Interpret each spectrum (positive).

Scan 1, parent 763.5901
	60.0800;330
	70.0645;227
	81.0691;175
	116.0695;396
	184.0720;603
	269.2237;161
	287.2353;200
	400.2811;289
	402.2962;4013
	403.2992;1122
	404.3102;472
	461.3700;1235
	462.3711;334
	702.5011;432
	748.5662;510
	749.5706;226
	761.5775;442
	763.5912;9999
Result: Low-mass fragments fit 116.0695 C5H10NO2+, 70.0645 C4H8N+, 60.0800 C3H10N+. No confident formula. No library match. tR 10.1 min.

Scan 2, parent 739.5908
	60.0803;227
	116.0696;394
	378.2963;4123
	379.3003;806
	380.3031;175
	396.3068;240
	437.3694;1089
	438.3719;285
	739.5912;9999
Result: Low-mass fragments fit 116.0696 C5H10NO2+, 60.0803 C3H10N+. No confident formula. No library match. tR 10.1 min.

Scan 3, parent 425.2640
	57.0690;978 <C4H9+>
	81.0696;1036 <C6H9+>
	95.0492;1158 <C6H7O+>
	105.0691;1783 <C8H9+>
	109.1003;9999 <C8H13+>
	110.1034;1192
	119.0843;873 <C9H11+>
	127.1103;1137 <C8H15O+>
	135.0794;2081 <C9H11O+>
	137.0933;772
	143.0834;923
	145.1007;1028 <C11H13+>
	147.0779;709
	159.0787;1645 <C11H11O+>
	172.0858;1058
	199.1104;931 <C14H15O+>
	209.1308;1162 <C16H17+>
	227.1403;1103
Result: Tentatively Apo-10a(2)-fucoxanthinal, CC(C=CC=O)=CC=CC=C(C)C=CC=C(C)C(=O)CC12OC1(C)CC(O)CC2(C)C or a related isomer (C27H36O4, [M+H]+). Confidence 0.50. tR 9.2 min.
Structure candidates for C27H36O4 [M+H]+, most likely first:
- Apo-10a(2)-fucoxanthinal, CC(C=CC=O)=CC=CC=C(C)C=CC=C(C)C(=O)CC12OC1(C)CC(O)CC2(C)C 40%
- CC(C=CC=O)=CC=CC=C(C)C=CC=C(C)C(=O)CC(=O)C1(C)CC(O)CC1(C)C (in silico) 5%
- something else 55%

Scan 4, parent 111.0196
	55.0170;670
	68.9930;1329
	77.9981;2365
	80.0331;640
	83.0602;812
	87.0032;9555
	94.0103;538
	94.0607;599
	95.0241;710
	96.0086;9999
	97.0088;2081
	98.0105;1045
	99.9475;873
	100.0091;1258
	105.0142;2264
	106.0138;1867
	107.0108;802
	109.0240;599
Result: Low-mass fragments fit 55.0170 C3H3O+. No confident formula. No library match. tR 15.9 min.

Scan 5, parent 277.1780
	57.0693;2015 <C4H9+>
	149.0222;677 <C8H5O3+ (C9H20 lost)>
	161.0951;1184 <C11H13O+ (C6H12O2 lost)>
	179.1049;1618 <C11H15O2+ (C6H10O lost)>
	203.1244;801
	219.1368;801 <C14H19O2+ (C3H6O lost)>
	235.1676;9999 <C15H23O2+ (C2H2O lost)>
	236.1710;1258
	277.1774;1634 <precursor>
Result: Likely formula C17H24O3 ([M+H]+, ion C17H25O3+). Confidence 0.78. tR 8.0 min.
Structure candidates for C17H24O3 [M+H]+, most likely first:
- (2,6-ditert-butyl-4-formylphenyl) acetate, CC(=O)Oc1c(C(C)(C)C)cc(C=O)cc1C(C)(C)C 38%
- (2,4-ditert-butyl-6-formylphenyl) acetate, CC(=O)Oc1c(C=O)cc(C(C)(C)C)cc1C(C)(C)C 5%
- (3,6-ditert-butyl-2-formylphenyl) acetate, CC(=O)Oc1c(C(C)(C)C)ccc(C(C)(C)C)c1C=O 3%
- CC(=O)OC=C1C=C(C(C)(C)C)C(=O)C(C(C)(C)C)=C1 3%
- something else 51%

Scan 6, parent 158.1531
	57.0692;1160 <C4H9+ (C5H11NO lost)>
	58.0646;9999 <C3H8N+ (C6H12O lost)>
	81.0694;760 <C6H9+ (C3H11NO lost)>
	83.0487;424 <C5H7O+ (C4H13N lost)>
	85.0644;1986 <C5H9O+ (C4H11N lost)>
	102.0912;706 <C5H12NO+ (C4H8 lost)>
	123.1161;1232 <C9H15+ (H2O + NH3 lost)>
	158.1529;6259 <precursor>
Result: Tentatively 2,2,6,6-Tetramethyl-4-piperidinol, CC1(C)CC(O)CC(C)(C)N1 or a related isomer (C9H19NO, [M+H]+). Confidence 0.52. tR 15.7 min.
Structure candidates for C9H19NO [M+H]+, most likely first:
- 2,2,6,6-Tetramethyl-4-piperidinol, CC1(C)CC(O)CC(C)(C)N1 44%
- something else 56%

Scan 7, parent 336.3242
	55.0534;5663 <C4H7+>
	57.0695;7382 <C4H9+>
	67.0534;6161 <C5H7+>
	69.0696;9560 <C5H9+>
	71.0855;4621 <C5H11+>
	81.0695;9999 <C6H9+>
	83.0848;6352 <C6H11+>
	89.0593;4279
	95.0847;8925 <C7H11+>
	97.1007;4790 <C7H13+>
	107.0849;3828 <C8H11+>
	109.1009;8857 <C8H13+>
	121.1009;5424 <C9H13+>
	123.1155;3986 <C9H15+>
	135.1165;3974 <C10H15+>
	147.1158;3737 <C11H15+ (C11H27NO lost)>
	167.0546;6796
	299.0599;4597
Result: Tentatively the lipid FA 22:2 amide (C22H41NO, [M+H]+). This scan alone may not settle the call. Confidence 0.55. tR 9.8 min.

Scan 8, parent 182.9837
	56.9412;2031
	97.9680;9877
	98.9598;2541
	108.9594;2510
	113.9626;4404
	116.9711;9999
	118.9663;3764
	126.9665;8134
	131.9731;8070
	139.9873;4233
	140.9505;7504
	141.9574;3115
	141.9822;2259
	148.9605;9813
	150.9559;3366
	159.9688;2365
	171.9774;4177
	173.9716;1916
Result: Likely inorganic or metal-containing ion. Confidence 0.65. tR 16.0 min.

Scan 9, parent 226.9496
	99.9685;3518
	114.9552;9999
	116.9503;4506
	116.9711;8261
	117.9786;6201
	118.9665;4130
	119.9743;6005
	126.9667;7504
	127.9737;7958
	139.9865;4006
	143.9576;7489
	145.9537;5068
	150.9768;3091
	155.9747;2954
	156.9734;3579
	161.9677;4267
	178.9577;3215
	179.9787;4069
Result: Likely inorganic or metal-containing ion. Confidence 0.65. tR 15.8 min.

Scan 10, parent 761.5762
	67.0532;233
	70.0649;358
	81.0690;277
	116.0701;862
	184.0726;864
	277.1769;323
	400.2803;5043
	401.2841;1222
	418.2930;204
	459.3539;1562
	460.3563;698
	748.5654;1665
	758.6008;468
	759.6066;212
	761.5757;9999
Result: Low-mass fragments fit 116.0701 C5H10NO2+, 81.0690 C6H9+, 70.0649 C4H8N+. No confident formula. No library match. tR 9.9 min.

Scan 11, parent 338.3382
	55.0536;5781 <C4H7+>
	57.0693;7812 <C4H9+>
	67.0536;2302 <C5H7+>
	69.0693;9716 <C5H9+>
	71.0850;4648 <C5H11+>
	81.0693;4912 <C6H9+>
	83.0852;9999 <C6H11+>
	85.1008;2575 <C6H13+>
	86.0597;2041 <C4H8NO+>
	93.0694;1811 <C7H9+>
	95.0851;3232 <C7H11+>
	97.0645;1747 <C6H9O+>
	97.1006;5288 <C7H13+>
	100.0749;2685 <C5H10NO+>
	109.1003;1720 <C8H13+>
	114.0908;2189 <C6H12NO+>
	121.1002;1758 <C9H13+>
	135.1158;2280 <C10H15+>
Result: Tentatively the lipid FA 22:1 amide (C22H43NO, [M+H]+). Confidence 0.58. tR 11.1 min.

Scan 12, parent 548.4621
	67.0537;3972 <C5H7+>
	69.0693;1351 <C5H9+>
	79.0536;1365 <C6H7+>
	81.0694;4863 <C6H9+>
	82.0646;1124 <C5H8N+>
	83.0852;1664 <C6H11+>
	95.0851;3693 <C7H11+>
	109.1004;2475 <C8H13+>
	119.0847;1274 <C9H11+>
	123.1159;1164 <C9H15+>
	145.1002;1266 <C11H13+>
	243.2090;2090 <C18H27+>
	252.2303;6498 <C16H30NO+>
	260.2351;9999 <C18H30N+>
	261.2388;1828
	278.2459;3227 <C18H32NO+>
	348.2864;2306 <C22H38NO2+>
	482.4315;1262 <C33H56NO+ (CH6O3 lost)>
Result: Tentatively the lipid Cer 34:4;O3 (C34H61NO4, [M+H]+). Confidence 0.80. tR 11.2 min.

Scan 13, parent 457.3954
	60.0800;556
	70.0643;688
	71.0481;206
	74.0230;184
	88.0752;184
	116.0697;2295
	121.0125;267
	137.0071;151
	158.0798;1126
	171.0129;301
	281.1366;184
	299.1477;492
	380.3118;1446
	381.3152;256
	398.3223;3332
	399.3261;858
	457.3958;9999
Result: Precursor loses C3H9N to 398.3223. Tentative formulas, best first: C26H53N2O4+ (71% of fragment height). The first would be C26H52N2O4 as [M+H]+. If C26H53N2O4+: peaks explained: 398.3223 C23H44NO4+, 380.3118 C23H42NO3+, 158.0798 C7H12NO3+, 116.0697 C5H10NO2+, 88.0752 C4H10NO+, 74.0230 C2H4NO2+, 71.0481 C4H7O+, 70.0643 C4H8N+, 60.0800 C3H10N+. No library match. tR 8.2 min.

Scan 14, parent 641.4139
	107.0847;1698 <C8H11+>
	121.1004;2422 <C9H13+>
	149.0946;2398 <C10H13O+>
	157.1000;2076 <C12H13+>
	159.1158;1759 <C12H15+>
	165.0898;3596 <C10H13O2+>
	171.1157;2153 <C13H15+>
	183.1159;1997 <C14H15+>
	197.1314;1924 <C15H17+>
	203.1417;4057 <C14H19O+>
	207.1364;1813 <C13H19O2+>
	215.1419;2282 <C15H19O+>
	221.1518;9496 <C14H21O2+>
	223.1465;1771 <C17H19+>
	225.1624;1788 <C17H21+>
	549.3526;9999 <C35H49O5+ (C7H8 lost)>
	550.3566;3239
	641.4156;5571 <precursor>
Result: Composition C42H57O5+; not identified further. Confidence 0.95. tR 8.7 min.
Structure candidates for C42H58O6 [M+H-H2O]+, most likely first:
- Fucoxanthin, CC(=O)OC1CC(C)(C)C(=C=CC(C)=CC=CC(C)=CC=CC=C(C)C=CC=C(C)C(=O)CC23OC2(C)CC(O)CC3(C)C)C(C)(O)C1 23%
- something else 77%

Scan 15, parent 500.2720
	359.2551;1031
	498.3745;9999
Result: Composition C25H43NO7P+; not identified further. Much of the strong signal is not assigned to this ion. tR 8.4 min.

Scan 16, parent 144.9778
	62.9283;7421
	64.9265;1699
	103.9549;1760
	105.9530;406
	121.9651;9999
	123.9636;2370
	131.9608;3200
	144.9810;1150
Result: Likely inorganic or metal-containing ion. Confidence 0.80. tR 14.5 min.

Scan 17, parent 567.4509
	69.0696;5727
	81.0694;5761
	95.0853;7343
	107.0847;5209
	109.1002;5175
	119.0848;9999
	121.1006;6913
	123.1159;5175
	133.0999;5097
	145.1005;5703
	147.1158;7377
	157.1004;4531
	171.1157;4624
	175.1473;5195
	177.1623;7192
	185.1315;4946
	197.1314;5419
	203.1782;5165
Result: Tentative formulas, best first: C41H59O+ (100% of fragment height). The first would be C41H58O as [M+H]+. If C41H59O+: fragment formulas: 203.1782 C15H23+, 197.1314 C15H17+, 185.1315 C14H17+, 177.1623 C13H21+, 175.1473 C13H19+, 171.1157 C13H15+, 157.1004 C12H13+, 147.1158 C11H15+, 145.1005 C11H13+, 133.0999 C10H13+, 123.1159 C9H15+, 121.1006 C9H13+, 119.0848 C9H11+, 109.1002 C8H13+, 107.0847 C8H11+, 95.0853 C7H11+, 81.0694 C6H9+, 69.0696 C5H9+. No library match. tR 12.7 min.

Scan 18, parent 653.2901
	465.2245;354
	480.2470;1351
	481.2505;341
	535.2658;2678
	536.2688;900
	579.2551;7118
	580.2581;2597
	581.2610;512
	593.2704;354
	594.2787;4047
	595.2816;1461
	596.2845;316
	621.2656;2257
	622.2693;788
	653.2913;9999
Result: Likely formula C37H40N4O7 ([M+H]+, ion C37H41N4O7+). tR 11.3 min.

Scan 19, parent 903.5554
	503.2392;517
	521.2511;458
	537.2451;1769 <C32H33N4O4+>
	538.2515;2041 <C29H36N3O7+>
	539.2551;619
	565.2398;1592 <C33H33N4O5+>
	566.2445;643
	581.2706;788 <C34H37N4O5+>
	607.2500;1175 <C35H35N4O6+>
	608.2540;400
	624.2534;1078 <C35H36N4O7+•>
	625.2607;9999 <C35H37N4O7+>
	626.2640;3830
	627.2663;757
	885.5457;784 <C55H73N4O6+ (H2O lost)>
	886.5492;421
	903.5555;2370 <precursor>
Result: Ion formula probably C55H75N4O7+. This spectrum alone may not be enough to confirm it. Confidence 0.69. tR 12.6 min.
Structure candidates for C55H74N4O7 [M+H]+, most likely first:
- C=Cc1c(C)c2cc3nc(c4c5nc(cc6[nH]c(cc1[nH]2)c(C)c6CC)C(C)=C5C(=O)OC4(O)C(=O)OC)C(CCC(=O)OCC=C(C)CCCC(C)CCCC(C)CCCC(C)C)C3C 11%
- something else 89%

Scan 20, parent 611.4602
	67.0536;2345 <C5H7+>
	81.0694;4780 <C6H9+>
	93.0694;2146 <C7H9+>
	95.0852;3305 <C7H11+>
	147.1157;2130 <C11H15+>
	159.1153;2115 <C12H15+>
	161.1313;4089 <C12H17+>
	173.1312;2481 <C13H17+>
	175.1467;2981 <C13H19+>
	241.1933;4167 <C18H25+>
	259.2035;6738 <C18H27O+>
	261.2194;2639 <C18H29O+>
	277.1776;2107 <C17H25O3+>
	333.2394;5000 <C21H33O3+>
	335.2549;9999 <C21H35O3+>
	336.2587;2446
	608.2895;5009
	611.4611;4682 <precursor>
Result: Ion formula probably C39H63O5+. tR 11.2 min.

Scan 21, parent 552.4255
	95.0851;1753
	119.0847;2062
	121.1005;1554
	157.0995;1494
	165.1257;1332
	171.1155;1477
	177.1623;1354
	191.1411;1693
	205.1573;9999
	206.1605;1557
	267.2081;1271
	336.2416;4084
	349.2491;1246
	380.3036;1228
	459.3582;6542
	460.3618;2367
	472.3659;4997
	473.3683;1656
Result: Low-mass fragments fit 171.1155 C13H15+, 157.0995 C12H13+, 121.1005 C9H13+, 119.0847 C9H11+, 95.0851 C7H11+. No confident formula. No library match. tR 12.3 min.

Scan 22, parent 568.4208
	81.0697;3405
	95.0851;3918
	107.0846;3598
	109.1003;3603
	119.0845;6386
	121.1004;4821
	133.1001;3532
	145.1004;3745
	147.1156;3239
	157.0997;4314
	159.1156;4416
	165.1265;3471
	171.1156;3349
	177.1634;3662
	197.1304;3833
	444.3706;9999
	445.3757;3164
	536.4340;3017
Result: Low-mass fragments fit 171.1156 C13H15+, 165.1265 C11H17O+, 159.1156 C12H15+, 157.0997 C12H13+, 147.1156 C11H15+, 145.1004 C11H13+, 133.1001 C10H13+, 121.1004 C9H13+, 119.0845 C9H11+, 109.1003 C8H13+, 107.0846 C8H11+, 95.0851 C7H11+, 81.0697 C6H9+. No confident formula. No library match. tR 12.3 min.

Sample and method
The study covers: Taonia atomaria, Dictyota dichotoma, Dictyota spiralis, Padina pavonica
Mass spectrometer: HR-LCMS q-Tof
Study design: Surface extracts (5 s methanol) and total extracts (24 h methanol) of four brown algae species were profiled by LC-MS. The design allows comparison of surface versus whole-tissue metabolomes across species.
Material: brown alga thallus
Title: 4 seaweed surface and total metabolome Villefranche CMAPO project
